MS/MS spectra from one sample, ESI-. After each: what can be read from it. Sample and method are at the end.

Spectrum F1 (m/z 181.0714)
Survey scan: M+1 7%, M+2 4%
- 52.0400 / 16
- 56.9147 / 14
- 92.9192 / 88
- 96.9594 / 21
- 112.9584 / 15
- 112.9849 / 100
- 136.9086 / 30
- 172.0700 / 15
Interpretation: Ion formula probably C6H13O6-. A better scan would help confirm this. Much of the strong signal is not assigned to this ion. Elutes at 269 s. Collision energy 35.

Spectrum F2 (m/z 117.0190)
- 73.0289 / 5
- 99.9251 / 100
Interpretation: Composition C4H5O4-; not identified further. The spectrum may be mixed. Elutes at 269 s. Collision energy 35.

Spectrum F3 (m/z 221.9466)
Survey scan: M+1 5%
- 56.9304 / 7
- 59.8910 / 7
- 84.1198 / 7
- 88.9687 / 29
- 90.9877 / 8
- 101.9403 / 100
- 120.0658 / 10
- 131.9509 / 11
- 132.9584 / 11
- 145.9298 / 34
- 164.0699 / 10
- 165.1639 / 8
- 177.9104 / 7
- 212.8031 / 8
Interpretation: Reads as inorganic or metal-containing ion. Estimated probability 0.80. Elutes at 269 s. Collision energy 35.

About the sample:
Species: Homo sapiens
Acquired on: Thermo Fusion Tribrid Orbitrap
Material: colon biopsy
Clinical group: ulcerative colitis
Treatment: before FMT-AID
Sample: chromatography: Reversed phase; ACQUITY UPLC CSH C18 (100 x 1 mm, 1.7 um); sample source: Biopsy; factor: Pre-FMT
Data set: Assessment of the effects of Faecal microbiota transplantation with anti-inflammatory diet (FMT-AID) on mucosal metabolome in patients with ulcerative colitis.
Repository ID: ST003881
